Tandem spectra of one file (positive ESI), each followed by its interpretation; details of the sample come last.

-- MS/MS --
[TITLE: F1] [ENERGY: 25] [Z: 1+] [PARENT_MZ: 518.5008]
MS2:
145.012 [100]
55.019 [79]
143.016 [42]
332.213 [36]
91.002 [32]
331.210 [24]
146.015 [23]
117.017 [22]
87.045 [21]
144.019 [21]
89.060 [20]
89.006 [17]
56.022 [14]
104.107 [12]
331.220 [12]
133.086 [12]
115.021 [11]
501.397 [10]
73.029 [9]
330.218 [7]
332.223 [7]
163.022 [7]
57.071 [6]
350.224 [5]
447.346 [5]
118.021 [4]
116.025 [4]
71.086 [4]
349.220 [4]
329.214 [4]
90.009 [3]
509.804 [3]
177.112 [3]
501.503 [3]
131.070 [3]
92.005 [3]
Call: By mass alone: 104.107 C5H14NO+, 89.060 C4H9O2+, 87.045 C4H7O2+, 73.029 C3H5O2+, 57.071 C4H9+. Formula: undetermined. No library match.

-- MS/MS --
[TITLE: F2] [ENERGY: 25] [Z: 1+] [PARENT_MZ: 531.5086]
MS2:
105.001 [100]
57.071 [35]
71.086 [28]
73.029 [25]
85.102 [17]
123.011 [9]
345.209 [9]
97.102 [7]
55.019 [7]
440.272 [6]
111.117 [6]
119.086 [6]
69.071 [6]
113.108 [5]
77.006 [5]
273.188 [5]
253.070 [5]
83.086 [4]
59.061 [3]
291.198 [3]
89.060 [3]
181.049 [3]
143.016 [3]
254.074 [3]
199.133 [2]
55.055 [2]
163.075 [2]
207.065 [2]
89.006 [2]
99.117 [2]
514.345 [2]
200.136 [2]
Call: By mass alone: 97.102 C7H13+, 85.102 C6H13+, 73.029 C3H5O2+, 71.086 C5H11+, 69.071 C5H9+, 57.071 C4H9+. Formula: undetermined. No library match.

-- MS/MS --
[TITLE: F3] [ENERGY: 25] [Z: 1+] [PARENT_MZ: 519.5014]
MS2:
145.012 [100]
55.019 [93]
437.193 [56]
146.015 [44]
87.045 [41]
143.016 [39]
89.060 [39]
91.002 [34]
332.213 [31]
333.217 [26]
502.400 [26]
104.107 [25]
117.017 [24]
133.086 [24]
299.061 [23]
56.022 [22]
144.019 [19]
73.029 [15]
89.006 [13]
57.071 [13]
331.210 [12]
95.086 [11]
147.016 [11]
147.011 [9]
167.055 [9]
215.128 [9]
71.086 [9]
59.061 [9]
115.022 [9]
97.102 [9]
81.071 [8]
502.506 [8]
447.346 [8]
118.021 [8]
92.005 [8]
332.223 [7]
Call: By mass alone: 104.107 C5H14NO+, 97.102 C7H13+, 95.086 C7H11+, 89.060 C4H9O2+, 87.045 C4H7O2+, 81.071 C6H9+, 73.029 C3H5O2+, 71.086 C5H11+, 59.061 C2H7N2+, 57.071 C4H9+. Formula: undetermined. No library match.

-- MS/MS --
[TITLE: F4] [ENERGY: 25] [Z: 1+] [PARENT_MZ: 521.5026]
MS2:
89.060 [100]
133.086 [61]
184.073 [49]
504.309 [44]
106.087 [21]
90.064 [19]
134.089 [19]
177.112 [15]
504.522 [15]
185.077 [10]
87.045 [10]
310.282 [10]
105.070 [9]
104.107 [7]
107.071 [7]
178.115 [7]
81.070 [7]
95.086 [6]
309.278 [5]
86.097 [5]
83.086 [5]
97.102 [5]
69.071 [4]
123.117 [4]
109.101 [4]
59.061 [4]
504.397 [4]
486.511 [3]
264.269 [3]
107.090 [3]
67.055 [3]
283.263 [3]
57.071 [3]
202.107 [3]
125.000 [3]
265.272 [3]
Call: By mass alone: 107.071 C4H11O3+, 106.087 C4H12NO2+, 105.070 C8H9+, 104.107 C5H14NO+, 95.086 C7H11+, 89.060 C4H9O2+, 87.045 C4H7O2+, 81.070 C6H9+. Formula: undetermined. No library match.

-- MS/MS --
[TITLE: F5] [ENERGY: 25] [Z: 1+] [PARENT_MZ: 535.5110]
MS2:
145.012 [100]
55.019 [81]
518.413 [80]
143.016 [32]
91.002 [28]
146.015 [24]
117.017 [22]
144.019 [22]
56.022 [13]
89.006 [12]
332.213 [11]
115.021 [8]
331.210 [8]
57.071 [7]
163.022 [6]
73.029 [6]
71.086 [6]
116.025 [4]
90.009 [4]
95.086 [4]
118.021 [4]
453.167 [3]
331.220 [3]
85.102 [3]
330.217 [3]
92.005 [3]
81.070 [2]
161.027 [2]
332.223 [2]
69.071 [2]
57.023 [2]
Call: By mass alone: 73.029 C3H5O2+, 71.086 C5H11+, 57.071 C4H9+. Formula: undetermined. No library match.

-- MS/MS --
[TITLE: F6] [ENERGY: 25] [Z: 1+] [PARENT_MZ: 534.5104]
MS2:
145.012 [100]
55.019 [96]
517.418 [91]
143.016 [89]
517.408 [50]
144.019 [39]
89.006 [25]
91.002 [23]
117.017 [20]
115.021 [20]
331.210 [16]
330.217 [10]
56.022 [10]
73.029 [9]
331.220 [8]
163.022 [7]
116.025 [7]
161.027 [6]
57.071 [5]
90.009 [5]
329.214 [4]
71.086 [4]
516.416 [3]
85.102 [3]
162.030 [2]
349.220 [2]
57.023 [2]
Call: By mass alone: 73.029 C3H5O2+, 57.071 C4H9+, 55.019 C3H3O+. Formula: undetermined. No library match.

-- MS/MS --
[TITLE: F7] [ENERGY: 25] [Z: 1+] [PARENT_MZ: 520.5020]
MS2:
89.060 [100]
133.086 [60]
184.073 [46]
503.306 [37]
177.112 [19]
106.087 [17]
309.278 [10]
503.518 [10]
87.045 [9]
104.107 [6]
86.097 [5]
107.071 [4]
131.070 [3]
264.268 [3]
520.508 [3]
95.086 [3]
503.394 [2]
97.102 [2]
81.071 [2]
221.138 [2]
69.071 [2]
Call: By mass alone: 106.087 C4H12NO2+, 104.107 C5H14NO+, 89.060 C4H9O2+, 87.045 C4H7O2+. Formula: undetermined. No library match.

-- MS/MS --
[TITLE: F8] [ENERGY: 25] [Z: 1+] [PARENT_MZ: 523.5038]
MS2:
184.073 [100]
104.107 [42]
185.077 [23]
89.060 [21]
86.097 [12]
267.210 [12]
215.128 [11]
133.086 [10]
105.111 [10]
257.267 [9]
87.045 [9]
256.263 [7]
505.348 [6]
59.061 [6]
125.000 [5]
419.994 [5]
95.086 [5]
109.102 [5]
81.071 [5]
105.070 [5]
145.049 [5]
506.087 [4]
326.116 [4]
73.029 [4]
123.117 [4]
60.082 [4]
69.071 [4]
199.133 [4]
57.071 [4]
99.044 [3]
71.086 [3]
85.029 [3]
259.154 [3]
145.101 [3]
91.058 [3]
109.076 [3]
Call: By mass alone: 109.102 C8H13+, 104.107 C5H14NO+, 95.086 C7H11+, 89.060 C4H9O2+, 87.045 C4H7O2+, 86.097 C5H12N+, 59.061 C2H7N2+. Formula: undetermined. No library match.

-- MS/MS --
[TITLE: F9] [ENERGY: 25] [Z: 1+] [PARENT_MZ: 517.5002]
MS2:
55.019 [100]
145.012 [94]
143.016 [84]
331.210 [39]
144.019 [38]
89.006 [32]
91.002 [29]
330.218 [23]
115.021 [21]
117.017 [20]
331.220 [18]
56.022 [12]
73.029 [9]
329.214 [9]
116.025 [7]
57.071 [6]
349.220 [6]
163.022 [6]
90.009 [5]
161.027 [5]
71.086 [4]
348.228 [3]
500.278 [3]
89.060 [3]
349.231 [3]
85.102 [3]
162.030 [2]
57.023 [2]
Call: By mass alone: 73.029 C3H5O2+, 57.071 C4H9+. Formula: undetermined. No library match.

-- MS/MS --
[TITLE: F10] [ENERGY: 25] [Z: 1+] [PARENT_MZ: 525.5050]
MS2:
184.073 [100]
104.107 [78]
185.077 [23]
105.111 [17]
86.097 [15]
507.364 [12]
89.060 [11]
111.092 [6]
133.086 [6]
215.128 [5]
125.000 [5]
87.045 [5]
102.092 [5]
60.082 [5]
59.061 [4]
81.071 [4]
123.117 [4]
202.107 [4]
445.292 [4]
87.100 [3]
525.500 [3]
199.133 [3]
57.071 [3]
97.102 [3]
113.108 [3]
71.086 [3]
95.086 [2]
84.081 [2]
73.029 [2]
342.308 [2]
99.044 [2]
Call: By mass alone: 104.107 C5H14NO+, 89.060 C4H9O2+, 86.097 C5H12N+. Formula: undetermined. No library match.

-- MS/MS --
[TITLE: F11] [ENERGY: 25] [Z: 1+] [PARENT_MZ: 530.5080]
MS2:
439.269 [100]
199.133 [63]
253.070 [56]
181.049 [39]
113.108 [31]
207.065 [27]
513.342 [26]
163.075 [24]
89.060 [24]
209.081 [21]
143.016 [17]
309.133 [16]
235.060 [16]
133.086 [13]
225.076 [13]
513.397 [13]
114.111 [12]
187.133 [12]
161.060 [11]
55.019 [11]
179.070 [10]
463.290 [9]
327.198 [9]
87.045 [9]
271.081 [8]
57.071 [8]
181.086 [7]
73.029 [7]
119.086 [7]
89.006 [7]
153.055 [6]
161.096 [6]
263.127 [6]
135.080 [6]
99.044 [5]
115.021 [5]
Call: By mass alone: 99.044 C5H7O2+, 89.060 C4H9O2+, 87.045 C4H7O2+, 73.029 C3H5O2+, 57.071 C4H9+, 55.019 C3H3O+. Formula: undetermined. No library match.

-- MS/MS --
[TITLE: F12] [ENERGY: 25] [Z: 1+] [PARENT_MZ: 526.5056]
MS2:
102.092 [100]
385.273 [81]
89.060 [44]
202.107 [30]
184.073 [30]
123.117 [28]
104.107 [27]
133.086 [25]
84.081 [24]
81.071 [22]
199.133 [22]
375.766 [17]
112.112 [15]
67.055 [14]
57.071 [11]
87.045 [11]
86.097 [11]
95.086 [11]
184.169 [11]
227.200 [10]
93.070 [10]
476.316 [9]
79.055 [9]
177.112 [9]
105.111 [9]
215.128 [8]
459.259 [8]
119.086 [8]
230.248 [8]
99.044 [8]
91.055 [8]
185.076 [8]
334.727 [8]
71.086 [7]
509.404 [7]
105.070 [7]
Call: By mass alone: 105.070 C8H9+, 104.107 C5H14NO+, 102.092 C5H12NO+, 99.044 C5H7O2+, 95.086 C7H11+, 93.070 C7H9+, 91.055 C7H7+, 89.060 C4H9O2+, 87.045 C4H7O2+, 86.097 C5H12N+, 84.081 C5H10N+, 81.071 C6H9+, 79.055 C6H7+, 71.086 C5H11+, 67.055 C5H7+, 57.071 C4H9+. Formula: undetermined. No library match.

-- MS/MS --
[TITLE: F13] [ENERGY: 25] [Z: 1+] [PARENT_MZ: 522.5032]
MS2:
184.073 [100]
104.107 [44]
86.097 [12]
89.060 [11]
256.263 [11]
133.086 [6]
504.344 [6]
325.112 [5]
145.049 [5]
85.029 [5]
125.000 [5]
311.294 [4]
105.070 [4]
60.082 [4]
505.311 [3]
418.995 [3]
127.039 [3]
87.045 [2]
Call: By mass alone: 104.107 C5H14NO+, 89.060 C4H9O2+, 86.097 C5H12N+. Formula: undetermined. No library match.

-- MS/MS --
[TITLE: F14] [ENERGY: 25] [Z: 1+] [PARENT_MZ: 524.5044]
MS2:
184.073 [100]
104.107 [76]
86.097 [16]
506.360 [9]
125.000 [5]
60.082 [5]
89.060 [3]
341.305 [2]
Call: By mass alone: 104.107 C5H14NO+, 86.097 C5H12N+. Formula: undetermined. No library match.

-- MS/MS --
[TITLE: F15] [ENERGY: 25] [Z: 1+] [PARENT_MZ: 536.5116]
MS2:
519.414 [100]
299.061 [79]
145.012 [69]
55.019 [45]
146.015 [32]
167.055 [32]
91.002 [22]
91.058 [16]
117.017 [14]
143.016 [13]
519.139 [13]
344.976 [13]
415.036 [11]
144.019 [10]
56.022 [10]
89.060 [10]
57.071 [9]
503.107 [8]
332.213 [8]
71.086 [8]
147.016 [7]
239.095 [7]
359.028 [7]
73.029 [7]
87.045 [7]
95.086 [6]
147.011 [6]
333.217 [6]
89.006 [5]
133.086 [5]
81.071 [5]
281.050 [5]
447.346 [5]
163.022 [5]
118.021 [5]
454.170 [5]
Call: By mass alone: 95.086 C7H11+, 89.060 C4H9O2+, 87.045 C4H7O2+, 81.071 C6H9+, 73.029 C3H5O2+, 71.086 C5H11+, 57.071 C4H9+, 55.019 C3H3O+. Formula: undetermined. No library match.

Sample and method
Sample origin: Mus musculus
MS platform: Thermo Q Exactive Plus Orbitrap
Preparation in this study: Liver homogenized in water, extracted with CHCl3/MeOH with internal standards, phase separation with ammonium acetate; direct infusion ESI positive on Q Exactive Plus, LipidXplorer quantification.
Sample: time: 12 weeks; material: liver; treatment: vehicle (PBS); sample source: Liver; chromatography: None (Direct infusion)
Project: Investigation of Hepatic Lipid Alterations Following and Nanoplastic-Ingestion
